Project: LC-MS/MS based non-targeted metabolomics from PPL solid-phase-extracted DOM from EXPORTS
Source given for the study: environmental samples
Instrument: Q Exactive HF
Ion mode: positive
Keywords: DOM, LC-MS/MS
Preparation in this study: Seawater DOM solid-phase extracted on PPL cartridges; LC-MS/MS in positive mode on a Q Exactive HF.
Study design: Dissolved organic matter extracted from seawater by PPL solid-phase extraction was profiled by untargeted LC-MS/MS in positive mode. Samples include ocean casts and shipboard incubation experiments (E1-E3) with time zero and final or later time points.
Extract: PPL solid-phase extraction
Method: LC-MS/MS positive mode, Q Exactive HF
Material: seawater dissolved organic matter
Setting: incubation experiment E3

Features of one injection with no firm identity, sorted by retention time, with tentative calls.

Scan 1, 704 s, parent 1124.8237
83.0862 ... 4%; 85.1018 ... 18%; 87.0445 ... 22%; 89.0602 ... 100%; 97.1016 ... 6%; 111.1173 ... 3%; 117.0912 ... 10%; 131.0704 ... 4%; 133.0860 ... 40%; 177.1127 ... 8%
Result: [M+NH4]+ of C56H114O20; a weak lead is CCCCCCCCCCCCCCCCCCOCCOCCOCCOCCOCCOCCOCCOCCOCCOCCOCCOCCOCCOCCOCCOCCOCCOCCOCCO or something close to it. Estimated probability 0.51.
Annotated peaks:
85.1018 C6H13+
87.0445 C4H7O2+
89.0602 C4H9O2+
97.1016 C7H13+
117.0912 C6H13O2+
131.0704 C6H11O3+
133.0860 C6H13O3+
177.1127 C8H17O4+
Structure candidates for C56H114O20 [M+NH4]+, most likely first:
CCCCCCCCCCCCCCCCCCOCCOCCOCCOCCOCCOCCOCCOCCOCCOCCOCCOCCOCCOCCOCCOCCOCCOCCOCCO, p=41%
not listed, p=59%

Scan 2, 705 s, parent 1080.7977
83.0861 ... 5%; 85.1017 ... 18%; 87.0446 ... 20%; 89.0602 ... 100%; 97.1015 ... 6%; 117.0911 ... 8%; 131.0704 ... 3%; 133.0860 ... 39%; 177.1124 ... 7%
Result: Ion C54H114NO19+, likely [M+NH4]+ of C54H110O19; structure open. Estimated probability 0.88.
Annotated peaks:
83.0861 C6H11+
85.1017 C6H13+
87.0446 C4H7O2+
89.0602 C4H9O2+
97.1015 C7H13+
117.0911 C6H13O2+
133.0860 C6H13O3+
177.1124 C8H17O4+
Structure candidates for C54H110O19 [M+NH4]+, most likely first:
CCCCCCCCCCCCCCCCCCOCCOCCOCCOCCOCCOCCOCCOCCOCCOCCOCCOCCOCCOCCOCCOCCOCCOCCO, p=48%
not listed, p=52%

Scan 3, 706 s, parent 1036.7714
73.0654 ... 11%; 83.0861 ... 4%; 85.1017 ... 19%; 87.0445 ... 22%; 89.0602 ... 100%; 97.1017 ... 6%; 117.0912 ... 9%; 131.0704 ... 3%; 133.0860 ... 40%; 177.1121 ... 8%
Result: Ion C52H110NO18+, likely [M+NH4]+ of C52H106O18; structure open. Estimated probability 0.83.
Annotated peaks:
73.0654 C4H9O+
83.0861 C6H11+
85.1017 C6H13+
87.0445 C4H7O2+
89.0602 C4H9O2+
97.1017 C7H13+
117.0912 C6H13O2+
133.0860 C6H13O3+
177.1121 C8H17O4+
Structure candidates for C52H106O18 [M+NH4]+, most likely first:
CCCCCCCCCCCCCCCCCCOCCOCCOCCOCCOCCOCCOCCOCCOCCOCCOCCOCCOCCOCCOCCOCCOCCO, p=48%
not listed, p=52%

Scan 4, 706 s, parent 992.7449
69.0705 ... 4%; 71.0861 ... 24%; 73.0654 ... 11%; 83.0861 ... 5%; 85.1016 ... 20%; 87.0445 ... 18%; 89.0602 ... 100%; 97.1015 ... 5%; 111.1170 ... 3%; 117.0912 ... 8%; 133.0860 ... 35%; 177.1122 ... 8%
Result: [M+NH4]+ of C50H102O17; a weak lead is CCCCCCCCCCCCCCCCCCOCCOCCOCCOCCOCCOCCOCCOCCOCCOCCOCCOCCOCCOCCOCCOCCO or something close to it. Estimated probability 0.51.
Annotated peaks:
71.0861 C5H11+
73.0654 C4H9O+
83.0861 C6H11+
85.1016 C6H13+
87.0445 C4H7O2+
89.0602 C4H9O2+
97.1015 C7H13+
117.0912 C6H13O2+
133.0860 C6H13O3+
177.1122 C8H17O4+
Structure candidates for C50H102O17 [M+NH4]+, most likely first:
CCCCCCCCCCCCCCCCCCOCCOCCOCCOCCOCCOCCOCCOCCOCCOCCOCCOCCOCCOCCOCCOCCO, p=51%
CC(C)CCCCCCCCCCCCCCCOCCOCCOCCOCCOCCOCCOCCOCCOCCOCCOCCOCCOCCOCCOCCOCCO, p=4%
not listed, p=45%

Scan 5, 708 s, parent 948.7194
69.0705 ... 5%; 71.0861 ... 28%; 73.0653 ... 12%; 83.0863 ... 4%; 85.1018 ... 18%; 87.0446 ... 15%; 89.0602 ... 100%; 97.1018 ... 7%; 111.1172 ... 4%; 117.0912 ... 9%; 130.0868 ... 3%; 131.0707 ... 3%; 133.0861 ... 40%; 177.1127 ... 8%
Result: Ion C48H102NO16+, likely [M+NH4]+ of C48H98O16; structure open. Estimated probability 0.86.
Annotated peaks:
69.0705 C5H9+
71.0861 C5H11+
73.0653 C4H9O+
83.0863 C6H11+
85.1018 C6H13+
87.0446 C4H7O2+
89.0602 C4H9O2+
97.1018 C7H13+
111.1172 C8H15+
117.0912 C6H13O2+
133.0861 C6H13O3+
177.1127 C8H17O4+
Structure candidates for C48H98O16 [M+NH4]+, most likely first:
CCCCCCCCCCCCCCCCCCOCCOCCOCCOCCOCCOCCOCCOCCOCCOCCOCCOCCOCCOCCOCCO, p=48%
not listed, p=52%

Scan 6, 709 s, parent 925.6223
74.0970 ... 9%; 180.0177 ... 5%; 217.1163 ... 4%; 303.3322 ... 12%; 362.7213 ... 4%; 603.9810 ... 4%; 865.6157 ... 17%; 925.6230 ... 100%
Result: Composition C46H94KO15+; not identified further. Another ion of the same compound would help confirm this.

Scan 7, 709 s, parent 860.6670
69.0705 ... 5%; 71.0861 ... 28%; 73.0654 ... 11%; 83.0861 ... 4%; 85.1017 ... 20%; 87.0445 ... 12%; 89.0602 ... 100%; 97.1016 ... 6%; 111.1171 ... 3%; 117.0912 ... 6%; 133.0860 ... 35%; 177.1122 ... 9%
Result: [M+NH4]+ of C44H90O14; a weak lead is CCCCCCCCCCCCCCCCCCOCCOCCOCCOCCOCCOCCOCCOCCOCCOCCOCCOCCOCCO or something close to it. Estimated probability 0.51.
Annotated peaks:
69.0705 C5H9+
71.0861 C5H11+
73.0654 C4H9O+
85.1017 C6H13+
87.0445 C4H7O2+
89.0602 C4H9O2+
97.1016 C7H13+
117.0912 C6H13O2+
133.0860 C6H13O3+
177.1122 C8H17O4+
Structure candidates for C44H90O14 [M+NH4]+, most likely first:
CCCCCCCCCCCCCCCCCCOCCOCCOCCOCCOCCOCCOCCOCCOCCOCCOCCOCCOCCO, p=51%
not listed, p=49%

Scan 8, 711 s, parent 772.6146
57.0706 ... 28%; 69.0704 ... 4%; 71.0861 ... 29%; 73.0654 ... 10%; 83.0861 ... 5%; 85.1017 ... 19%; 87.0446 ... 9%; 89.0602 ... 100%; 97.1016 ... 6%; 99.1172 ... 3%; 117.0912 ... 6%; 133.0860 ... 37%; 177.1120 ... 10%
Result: [M+NH4]+ of C40H82O12; a weak lead is CCCCCCCCCCCCCCCCCCOCCOCCOCCOCCOCCOCCOCCOCCOCCOCCOCCO or something close to it. Estimated probability 0.59.
Annotated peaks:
57.0706 C4H9+
69.0704 C5H9+
71.0861 C5H11+
73.0654 C4H9O+
83.0861 C6H11+
85.1017 C6H13+
87.0446 C4H7O2+
89.0602 C4H9O2+
97.1016 C7H13+
117.0912 C6H13O2+
133.0860 C6H13O3+
177.1120 C8H17O4+
Structure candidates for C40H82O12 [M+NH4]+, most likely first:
CCCCCCCCCCCCCCCCCCOCCOCCOCCOCCOCCOCCOCCOCCOCCOCCOCCO, p=59%
not listed, p=41%

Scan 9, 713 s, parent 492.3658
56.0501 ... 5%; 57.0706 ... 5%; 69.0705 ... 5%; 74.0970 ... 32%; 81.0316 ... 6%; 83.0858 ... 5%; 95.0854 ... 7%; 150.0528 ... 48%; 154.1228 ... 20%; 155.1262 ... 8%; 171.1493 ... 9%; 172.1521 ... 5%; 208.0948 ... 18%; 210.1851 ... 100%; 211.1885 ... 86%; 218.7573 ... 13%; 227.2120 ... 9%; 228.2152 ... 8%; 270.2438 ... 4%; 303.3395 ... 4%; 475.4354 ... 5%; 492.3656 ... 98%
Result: By mass alone: 171.1493 C9H19N2O+, 154.1228 C9H16NO+, 95.0854 C7H11+, 74.0970 C4H12N+, 69.0705 C5H9+.

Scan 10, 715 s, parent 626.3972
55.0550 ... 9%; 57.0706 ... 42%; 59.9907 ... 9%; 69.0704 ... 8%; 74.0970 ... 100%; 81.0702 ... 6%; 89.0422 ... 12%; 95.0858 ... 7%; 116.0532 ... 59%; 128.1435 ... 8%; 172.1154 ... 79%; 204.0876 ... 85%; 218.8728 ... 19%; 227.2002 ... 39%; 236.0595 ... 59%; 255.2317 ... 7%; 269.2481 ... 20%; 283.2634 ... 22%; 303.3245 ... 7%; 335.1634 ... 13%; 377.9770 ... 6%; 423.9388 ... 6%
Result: By mass alone: 128.1435 C8H18N+, 95.0858 C7H11+, 81.0702 C6H9+, 74.0970 C4H12N+, 69.0704 C5H9+.

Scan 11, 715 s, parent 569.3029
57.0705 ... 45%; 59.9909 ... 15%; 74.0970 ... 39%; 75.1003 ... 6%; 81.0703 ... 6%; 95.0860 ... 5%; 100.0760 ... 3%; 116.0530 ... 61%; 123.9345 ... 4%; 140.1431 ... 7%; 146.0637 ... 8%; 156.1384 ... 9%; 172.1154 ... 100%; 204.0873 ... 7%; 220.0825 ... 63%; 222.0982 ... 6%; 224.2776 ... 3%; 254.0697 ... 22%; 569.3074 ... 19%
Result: By mass alone: 156.1384 C9H18NO+, 81.0703 C6H9+, 74.0970 C4H12N+. Candidate ion formulas, none certain: C25H50N2O8PS+, score 0.14.

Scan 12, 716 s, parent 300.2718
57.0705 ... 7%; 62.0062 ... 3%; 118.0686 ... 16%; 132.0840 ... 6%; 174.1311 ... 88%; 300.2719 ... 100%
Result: Best ion formula, uncertain: C18H38NS+. Estimated probability 0.90.
Annotated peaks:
57.0705 C4H9+
118.0686 C5H12NS+
132.0840 C6H14NS+
174.1311 C9H20NS+
300.2719 C18H38NS+ precursor

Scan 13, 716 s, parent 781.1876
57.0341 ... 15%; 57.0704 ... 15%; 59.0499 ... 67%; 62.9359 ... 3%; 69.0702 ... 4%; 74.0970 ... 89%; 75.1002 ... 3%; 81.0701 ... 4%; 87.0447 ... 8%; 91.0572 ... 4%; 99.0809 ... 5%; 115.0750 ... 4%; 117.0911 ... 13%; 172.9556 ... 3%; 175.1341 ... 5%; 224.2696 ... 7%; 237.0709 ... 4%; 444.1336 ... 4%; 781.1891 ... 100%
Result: By mass alone: 117.0911 C6H13O2+, 99.0809 C6H11O+, 87.0447 C4H7O2+, 74.0970 C4H12N+, 57.0704 C4H9+.

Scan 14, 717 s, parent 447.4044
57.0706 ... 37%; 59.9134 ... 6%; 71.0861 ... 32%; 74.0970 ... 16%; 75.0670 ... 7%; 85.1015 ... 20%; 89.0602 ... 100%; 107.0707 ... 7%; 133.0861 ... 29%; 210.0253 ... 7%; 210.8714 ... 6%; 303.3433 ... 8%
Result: [M+H]+ of C26H54O5; a weak lead is 2-[2-[2-(2-octadecoxyethoxy)ethoxy]ethoxy]ethanol, CCCCCCCCCCCCCCCCCCOCCOCCOCCOCCO or something close to it. Estimated probability 0.51.
Annotated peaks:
57.0706 C4H9+
71.0861 C5H11+
85.1015 C6H13+
107.0707 C4H11O3+
Structure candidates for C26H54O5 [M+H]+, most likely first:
2-[2-[2-(2-octadecoxyethoxy)ethoxy]ethoxy]ethanol, CCCCCCCCCCCCCCCCCCOCCOCCOCCOCCO, p=51%
not listed, p=49%

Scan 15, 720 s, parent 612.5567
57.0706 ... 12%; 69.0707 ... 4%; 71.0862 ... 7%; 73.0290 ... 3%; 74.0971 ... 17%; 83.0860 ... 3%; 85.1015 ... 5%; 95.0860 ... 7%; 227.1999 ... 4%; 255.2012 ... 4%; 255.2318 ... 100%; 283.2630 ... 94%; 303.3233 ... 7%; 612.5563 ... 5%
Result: Ion C37H74NO5+, likely [M]+ of C37H74NO5; structure open. Estimated probability 0.83.
Annotated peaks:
57.0706 C4H9+
71.0862 C5H11+
74.0971 C4H12N+
85.1015 C6H13+
95.0860 C7H11+
255.2318 C16H31O2+
283.2630 C18H35O2+
612.5563 C37H74NO5+ precursor
Structure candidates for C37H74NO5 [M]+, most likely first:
CCCCCCCCCCCCCCCC(=O)OCC[N+](C)(CCO)CCOC(=O)CCCCCCCCCCCCC (in silico), p=18%
not listed, p=82%

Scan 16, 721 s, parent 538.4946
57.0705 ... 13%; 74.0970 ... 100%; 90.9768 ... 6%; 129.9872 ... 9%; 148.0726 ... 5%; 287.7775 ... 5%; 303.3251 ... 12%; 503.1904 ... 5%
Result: By mass alone: 74.0970 C4H12N+, 57.0705 C4H9+. Candidate ion formulas, none certain: C32H64N3O3+, score 0.11.

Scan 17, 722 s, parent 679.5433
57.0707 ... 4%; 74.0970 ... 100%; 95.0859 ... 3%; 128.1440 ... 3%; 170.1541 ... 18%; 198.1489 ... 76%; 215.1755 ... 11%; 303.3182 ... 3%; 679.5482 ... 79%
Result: By mass alone: 170.1541 C10H20NO+, 74.0970 C4H12N+.

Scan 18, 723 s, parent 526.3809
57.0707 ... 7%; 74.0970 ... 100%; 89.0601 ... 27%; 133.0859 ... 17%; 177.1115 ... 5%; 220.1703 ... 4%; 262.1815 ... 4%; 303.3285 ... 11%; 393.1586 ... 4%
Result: By mass alone: 133.0859 C6H13O3+, 89.0601 C4H9O2+, 74.0970 C4H12N+.

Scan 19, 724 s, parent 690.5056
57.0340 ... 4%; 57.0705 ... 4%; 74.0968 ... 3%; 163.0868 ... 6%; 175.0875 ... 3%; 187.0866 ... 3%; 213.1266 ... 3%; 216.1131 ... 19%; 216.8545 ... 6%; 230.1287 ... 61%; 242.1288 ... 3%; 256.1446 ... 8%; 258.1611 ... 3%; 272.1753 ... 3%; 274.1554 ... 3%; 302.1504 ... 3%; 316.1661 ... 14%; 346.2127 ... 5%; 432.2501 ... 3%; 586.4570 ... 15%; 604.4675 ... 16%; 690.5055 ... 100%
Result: By mass alone: 163.0868 C9H11N2O+, 74.0968 C4H12N+, 57.0705 C4H9+, 57.0340 C3H5O+.

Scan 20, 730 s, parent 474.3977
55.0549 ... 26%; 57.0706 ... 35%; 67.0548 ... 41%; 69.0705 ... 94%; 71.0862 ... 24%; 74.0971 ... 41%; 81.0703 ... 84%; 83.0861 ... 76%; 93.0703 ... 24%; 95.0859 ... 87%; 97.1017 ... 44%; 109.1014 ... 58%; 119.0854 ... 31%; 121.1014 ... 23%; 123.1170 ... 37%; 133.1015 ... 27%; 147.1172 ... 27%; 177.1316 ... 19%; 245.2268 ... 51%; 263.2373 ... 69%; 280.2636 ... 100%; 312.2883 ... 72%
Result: By mass alone: 147.1172 C11H15+, 133.1015 C10H13+, 123.1170 C9H15+, 121.1014 C9H13+, 109.1014 C8H13+, 97.1017 C7H13+, 95.0859 C7H11+, 93.0703 C7H9+, 83.0861 C6H11+, 81.0703 C6H9+, 74.0971 C4H12N+, 71.0862 C5H11+, 69.0705 C5H9+, 67.0548 C5H7+. Candidate ion formulas, none certain: C27H56NO3S+, score 0.38.

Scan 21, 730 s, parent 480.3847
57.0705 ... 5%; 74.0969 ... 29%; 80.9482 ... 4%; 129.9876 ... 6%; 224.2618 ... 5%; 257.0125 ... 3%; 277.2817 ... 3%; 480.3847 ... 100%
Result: By mass alone: 74.0969 C4H12N+, 57.0705 C4H9+. Candidate ion formulas, none certain: C32H50NO2+, score 0.22.

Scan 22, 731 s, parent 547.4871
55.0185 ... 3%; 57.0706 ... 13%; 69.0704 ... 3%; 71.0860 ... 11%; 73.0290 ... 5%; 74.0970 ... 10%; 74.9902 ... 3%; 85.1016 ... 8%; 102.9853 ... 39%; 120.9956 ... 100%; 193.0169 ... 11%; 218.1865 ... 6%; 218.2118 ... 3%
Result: By mass alone: 85.1016 C6H13+, 74.0970 C4H12N+, 73.0290 C3H5O2+, 71.0860 C5H11+.
